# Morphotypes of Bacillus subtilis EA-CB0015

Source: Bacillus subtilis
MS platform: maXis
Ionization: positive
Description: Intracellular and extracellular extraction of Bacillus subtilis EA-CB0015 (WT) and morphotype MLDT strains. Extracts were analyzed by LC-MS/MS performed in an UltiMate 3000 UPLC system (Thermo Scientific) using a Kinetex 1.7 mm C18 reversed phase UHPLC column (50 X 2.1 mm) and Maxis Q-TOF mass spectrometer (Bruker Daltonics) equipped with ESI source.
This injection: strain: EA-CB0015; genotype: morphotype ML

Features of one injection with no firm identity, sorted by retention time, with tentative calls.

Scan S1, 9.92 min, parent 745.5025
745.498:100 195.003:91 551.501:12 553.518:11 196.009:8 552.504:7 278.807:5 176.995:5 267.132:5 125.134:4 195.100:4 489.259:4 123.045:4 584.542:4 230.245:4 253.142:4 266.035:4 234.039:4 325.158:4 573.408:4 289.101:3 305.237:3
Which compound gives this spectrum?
Fragment formulas: 553.518 C35H69O4+, 489.259 C22H43NaO8P+, 195.100 C9H16NaO3+, 195.003 C3H9NaO6P+, 125.134 C9H17+, 123.045 C7H7O2+. Tentative composition C38H75NaO10P+.

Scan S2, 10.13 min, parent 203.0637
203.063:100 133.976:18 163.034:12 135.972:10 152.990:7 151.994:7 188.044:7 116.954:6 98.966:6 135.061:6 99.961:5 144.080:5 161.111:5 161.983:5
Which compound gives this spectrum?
Tentative composition C11H11N2S+. The call may need more than this one scan.

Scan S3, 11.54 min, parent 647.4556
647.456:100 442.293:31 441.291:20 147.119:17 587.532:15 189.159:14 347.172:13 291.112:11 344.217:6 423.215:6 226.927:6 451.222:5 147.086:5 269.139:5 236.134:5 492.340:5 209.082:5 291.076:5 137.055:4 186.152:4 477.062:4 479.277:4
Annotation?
Composition C42H64O3P+; not identified further. This scan alone may not settle the call.

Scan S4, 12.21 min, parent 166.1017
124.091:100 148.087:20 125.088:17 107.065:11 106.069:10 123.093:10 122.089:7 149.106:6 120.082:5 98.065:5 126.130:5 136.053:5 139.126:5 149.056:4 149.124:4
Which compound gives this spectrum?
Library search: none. No confident formula. Mass differences fit C2H2O to 124.091.
